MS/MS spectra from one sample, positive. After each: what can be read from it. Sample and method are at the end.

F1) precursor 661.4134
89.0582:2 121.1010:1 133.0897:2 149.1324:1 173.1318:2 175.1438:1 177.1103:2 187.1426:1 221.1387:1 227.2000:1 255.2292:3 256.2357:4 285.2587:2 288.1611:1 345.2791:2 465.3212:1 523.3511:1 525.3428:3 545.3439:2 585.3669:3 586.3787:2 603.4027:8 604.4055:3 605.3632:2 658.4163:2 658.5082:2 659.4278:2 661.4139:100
Composition C32H62NaO12+; not identified further. This scan alone may not settle the call. tR 6.9 min.

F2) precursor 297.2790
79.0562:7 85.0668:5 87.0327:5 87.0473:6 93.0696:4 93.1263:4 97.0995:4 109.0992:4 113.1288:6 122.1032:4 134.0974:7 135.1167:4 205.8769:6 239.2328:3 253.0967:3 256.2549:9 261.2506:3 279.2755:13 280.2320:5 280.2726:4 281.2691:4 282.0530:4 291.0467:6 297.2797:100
Composition C19H37O2+; not identified further. This scan alone may not settle the call. tR 7.1 min.

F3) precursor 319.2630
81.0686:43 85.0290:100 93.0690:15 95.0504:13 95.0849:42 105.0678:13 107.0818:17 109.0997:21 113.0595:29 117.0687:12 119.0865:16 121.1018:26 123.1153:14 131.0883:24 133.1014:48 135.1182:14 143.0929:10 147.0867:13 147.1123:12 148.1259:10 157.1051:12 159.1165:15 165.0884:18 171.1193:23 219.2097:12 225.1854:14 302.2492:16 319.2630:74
Composition C21H35O2+; not identified further. This scan alone may not settle the call. Confidence 0.98. tR 7.1 min.
Assigned peaks: 319.2630 C21H35O2+ (precursor); 225.1854 C14H25O2+ (C7H10 lost); 219.2097 C16H27+; 159.1165 C12H15+; 121.1018 C9H13+; 117.0687 C9H9+; 113.0595 C6H9O2+; 95.0849 C7H11+; 93.0690 C7H9+; 85.0290 C4H5O2+
Chance of each structure for C21H34O2 [M+H]+: 3alpha-hydroxy-5alpha-pregnan-20-one, CC(=O)C1CCC2C3CCC4CC(O)CCC4(C)C3CCC12C (10%); not listed (90%)

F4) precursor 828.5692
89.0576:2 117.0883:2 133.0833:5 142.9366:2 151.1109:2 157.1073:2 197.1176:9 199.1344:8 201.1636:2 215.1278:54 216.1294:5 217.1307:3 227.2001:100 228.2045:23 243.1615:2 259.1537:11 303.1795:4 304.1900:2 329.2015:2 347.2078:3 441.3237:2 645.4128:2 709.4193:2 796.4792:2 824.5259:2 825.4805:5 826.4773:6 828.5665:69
Tentative composition C41H82NO15+. Confidence 0.61. tR 6.9 min.
Assigned peaks: 828.5665 C41H82NO15+ (precursor); 303.1795 C15H27O6+; 259.1537 C13H23O5+; 227.2001 C14H27O2+; 215.1278 C11H19O4+; 197.1176 C11H17O3+
Chance of each structure for C41H78O15 [M+NH4]+: CCCCCCCCCCCC(=O)OCCOCCOCCOCCOCCOCCOCCOCCOCCOCCOC(=O)CCCCCCCC(=O)O (in silico) (15%); not listed (85%)

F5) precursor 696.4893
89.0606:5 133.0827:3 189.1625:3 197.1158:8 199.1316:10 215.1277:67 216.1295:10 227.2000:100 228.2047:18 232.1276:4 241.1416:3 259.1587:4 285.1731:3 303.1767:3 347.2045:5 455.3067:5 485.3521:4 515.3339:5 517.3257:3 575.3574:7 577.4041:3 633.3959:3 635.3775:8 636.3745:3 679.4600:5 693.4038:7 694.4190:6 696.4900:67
Likely formula C35H66O12 ([M+NH4]+, ion C35H70NO12+). Confidence 0.76. tR 7.0 min.
Assigned peaks: 696.4900 C35H70NO12+ (precursor); 679.4600 C35H67O12+ (NH3 lost); 347.2045 C17H31O7+; 227.2000 C14H27O2+; 215.1277 C11H19O4+; 199.1316 C11H19O3+; 197.1158 C11H17O3+
Chance of each structure for C35H66O12 [M+NH4]+: CCCCCCCCCCCC(=O)OCCOCCOCCOCCOCCOCCOCCOC(=O)CCCCCCCC(=O)O (in silico) (16%); not listed (84%)

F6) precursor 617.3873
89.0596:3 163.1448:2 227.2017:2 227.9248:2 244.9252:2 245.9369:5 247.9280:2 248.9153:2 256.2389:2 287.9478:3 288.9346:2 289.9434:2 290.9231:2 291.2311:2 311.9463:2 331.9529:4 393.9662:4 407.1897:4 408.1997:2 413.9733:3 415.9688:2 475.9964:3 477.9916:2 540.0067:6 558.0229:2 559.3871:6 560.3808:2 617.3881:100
Tentative composition C30H58NaO11+. This scan alone may not settle the call. tR 6.9 min.

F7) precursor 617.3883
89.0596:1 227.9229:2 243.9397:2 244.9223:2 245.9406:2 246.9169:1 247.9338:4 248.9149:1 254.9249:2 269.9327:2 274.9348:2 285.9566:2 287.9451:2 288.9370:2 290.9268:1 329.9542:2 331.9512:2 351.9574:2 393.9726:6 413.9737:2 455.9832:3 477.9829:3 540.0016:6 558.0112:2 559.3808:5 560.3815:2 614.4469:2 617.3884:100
Tentative composition C30H58NaO11+. This scan alone may not settle the call. tR 6.9 min.

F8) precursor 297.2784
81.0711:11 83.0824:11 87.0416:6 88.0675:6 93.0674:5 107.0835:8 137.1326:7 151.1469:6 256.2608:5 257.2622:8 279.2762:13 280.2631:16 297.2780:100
Tentative composition C19H37O2+. tR 7.1 min.

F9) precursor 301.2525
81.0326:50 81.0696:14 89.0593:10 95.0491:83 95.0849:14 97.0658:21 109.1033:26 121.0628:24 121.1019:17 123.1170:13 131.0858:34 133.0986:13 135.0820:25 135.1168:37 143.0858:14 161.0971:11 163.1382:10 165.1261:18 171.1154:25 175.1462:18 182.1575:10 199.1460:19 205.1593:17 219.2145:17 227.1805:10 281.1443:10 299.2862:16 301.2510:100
Tentative composition C21H33O+. Confidence 0.89. tR 7.1 min.
Assigned peaks: 301.2510 C21H33O+ (precursor); 205.1593 C14H21O+ (C7H12 lost); 171.1154 C13H15+; 165.1261 C11H17O+; 143.0858 C11H11+; 135.1168 C10H15+; 131.0858 C10H11+; 123.1170 C9H15+; 121.1019 C9H13+; 95.0849 C7H11+; 95.0491 C6H7O+; 81.0696 C6H9+; 81.0326 C5H5O+

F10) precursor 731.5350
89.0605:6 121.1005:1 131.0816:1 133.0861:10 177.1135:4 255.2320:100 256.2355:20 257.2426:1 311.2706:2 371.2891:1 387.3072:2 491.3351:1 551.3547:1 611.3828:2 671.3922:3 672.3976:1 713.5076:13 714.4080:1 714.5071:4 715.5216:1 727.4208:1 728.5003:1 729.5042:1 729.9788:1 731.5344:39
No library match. No formula scored well. Low-mass fragments fit 89.0605 C4H9O2+. tR 6.8 min.

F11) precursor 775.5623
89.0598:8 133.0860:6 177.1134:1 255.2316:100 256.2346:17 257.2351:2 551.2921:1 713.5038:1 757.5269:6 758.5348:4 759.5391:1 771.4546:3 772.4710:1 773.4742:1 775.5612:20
Tentative composition C39H81O14+. What was isolated is the M+2 isotope of that ion. Confidence 0.57. tR 6.8 min.

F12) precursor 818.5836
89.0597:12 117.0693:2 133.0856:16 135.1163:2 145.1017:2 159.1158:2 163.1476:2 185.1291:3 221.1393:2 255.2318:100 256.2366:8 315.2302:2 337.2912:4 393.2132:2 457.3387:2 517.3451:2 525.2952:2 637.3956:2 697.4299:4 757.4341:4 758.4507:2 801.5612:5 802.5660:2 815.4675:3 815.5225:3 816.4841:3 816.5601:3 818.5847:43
[M+NH4]+ of C40H80O15; a weak lead is CCCCCCCCCCCCCC(=O)OCCOCCOCCOCCOCCOCCOCCOCCOCCOCCOCCOCCOCCO or something close to it. This scan alone may not settle the call. Confidence 0.64. tR 6.9 min.
Assigned peaks: 818.5847 C40H84NO15+ (precursor); 255.2318 C16H31O2+; 89.0597 C4H9O2+
Chance of each structure for C40H80O15 [M+NH4]+: CCCCCCCCCCCCCC(=O)OCCOCCOCCOCCOCCOCCOCCOCCOCCOCCOCCOCCOCCO (64%); not listed (36%)

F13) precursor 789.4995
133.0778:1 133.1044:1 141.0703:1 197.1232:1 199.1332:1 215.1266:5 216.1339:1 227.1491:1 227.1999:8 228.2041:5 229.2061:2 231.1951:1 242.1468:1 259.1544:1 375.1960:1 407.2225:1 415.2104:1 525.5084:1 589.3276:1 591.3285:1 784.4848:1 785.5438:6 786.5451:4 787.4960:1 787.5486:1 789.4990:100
Composition C39H74NaO14+; not identified further. Another ion of the same compound would help confirm this. tR 6.9 min.

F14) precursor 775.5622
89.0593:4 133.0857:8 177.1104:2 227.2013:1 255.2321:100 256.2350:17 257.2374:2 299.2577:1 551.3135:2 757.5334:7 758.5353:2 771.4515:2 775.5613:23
Tentative composition C39H81O14+. What was isolated is the M+2 isotope of that ion. Confidence 0.62. tR 6.8 min.

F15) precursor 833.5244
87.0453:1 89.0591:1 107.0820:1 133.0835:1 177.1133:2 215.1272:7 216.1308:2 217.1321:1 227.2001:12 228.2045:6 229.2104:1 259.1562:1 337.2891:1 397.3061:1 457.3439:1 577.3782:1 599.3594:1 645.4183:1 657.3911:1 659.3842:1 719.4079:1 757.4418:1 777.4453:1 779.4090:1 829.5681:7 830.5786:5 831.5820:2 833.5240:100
Tentative composition C43H77O15+. tR 6.9 min.

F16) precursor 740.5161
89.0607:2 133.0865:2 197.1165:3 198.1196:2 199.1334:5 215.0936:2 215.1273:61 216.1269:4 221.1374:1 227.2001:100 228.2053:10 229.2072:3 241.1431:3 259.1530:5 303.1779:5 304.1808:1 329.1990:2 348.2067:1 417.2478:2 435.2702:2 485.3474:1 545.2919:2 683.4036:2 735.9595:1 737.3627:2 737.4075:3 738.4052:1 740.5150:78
Likely formula C37H70O13 ([M+NH4]+, ion C37H74NO13+). This scan alone may not settle the call. Confidence 0.87. tR 7.0 min.
Assigned peaks: 740.5150 C37H74NO13+ (precursor); 303.1779 C15H27O6+; 259.1530 C13H23O5+; 227.2001 C14H27O2+; 215.1273 C11H19O4+; 199.1334 C11H19O3+
Chance of each structure for C37H70O13 [M+NH4]+: CCCCCCCCCCCC(=O)OCCOCCOCCOCCOCCOCCOCCOCCOC(=O)CCCCCCCC(=O)O (in silico) (12%); C#CCOCCOCCOCCOCCOCCOCCOCCOCCOCCOCCOCCOC(=O)CCCCCCCCCCC (3%); not listed (85%)

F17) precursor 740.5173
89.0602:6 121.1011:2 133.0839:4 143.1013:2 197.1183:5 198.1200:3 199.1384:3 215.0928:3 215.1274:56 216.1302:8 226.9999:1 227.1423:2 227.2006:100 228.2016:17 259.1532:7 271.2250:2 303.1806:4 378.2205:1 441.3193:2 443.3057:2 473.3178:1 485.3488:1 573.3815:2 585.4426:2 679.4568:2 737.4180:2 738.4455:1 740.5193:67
Likely formula C37H70O13 ([M+NH4]+, ion C37H74NO13+). Confidence 0.89. tR 7.0 min.
Assigned peaks: 740.5193 C37H74NO13+ (precursor); 259.1532 C13H23O5+; 227.2006 C14H27O2+; 215.1274 C11H19O4+; 89.0602 C4H9O2+
Chance of each structure for C37H70O13 [M+NH4]+: CCCCCCCCCCCC(=O)OCCOCCOCCOCCOCCOCCOCCOCCOC(=O)CCCCCCCC(=O)O (in silico) (15%); C#CCOCCOCCOCCOCCOCCOCCOCCOCCOCCOCCOCCOC(=O)CCCCCCCCCCC (3%); not listed (82%)

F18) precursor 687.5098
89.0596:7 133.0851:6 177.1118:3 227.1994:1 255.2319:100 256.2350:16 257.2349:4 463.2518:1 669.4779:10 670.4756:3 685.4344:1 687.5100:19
Tentative composition C35H73O12+. What was isolated is the M+2 isotope of that ion. Confidence 0.68. tR 6.9 min.

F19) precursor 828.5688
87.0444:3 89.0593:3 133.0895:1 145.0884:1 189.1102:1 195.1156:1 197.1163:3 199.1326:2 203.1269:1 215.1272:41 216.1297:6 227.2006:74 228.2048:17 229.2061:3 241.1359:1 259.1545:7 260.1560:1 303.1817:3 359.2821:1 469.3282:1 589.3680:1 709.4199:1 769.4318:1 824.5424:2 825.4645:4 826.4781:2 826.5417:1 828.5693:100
Tentative composition C41H82NO15+. Confidence 0.61. tR 6.9 min.
Assigned peaks: 828.5693 C41H82NO15+ (precursor); 259.1545 C13H23O5+; 227.2006 C14H27O2+; 215.1272 C11H19O4+; 197.1163 C11H17O3+; 89.0593 C4H9O2+; 87.0444 C4H7O2+
Chance of each structure for C41H78O15 [M+NH4]+: CCCCCCCCCCCC(=O)OCCOCCOCCOCCOCCOCCOCCOCCOCCOCCOC(=O)CCCCCCCC(=O)O (in silico) (15%); not listed (85%)

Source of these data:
Source: Homo sapiens
MS platform: maXis
Study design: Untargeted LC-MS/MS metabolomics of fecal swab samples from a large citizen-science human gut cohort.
Sample metadata: material: feces; extract: 90% ethanol, resuspended in 50% methanol
Project: AmericanGut3K dataset
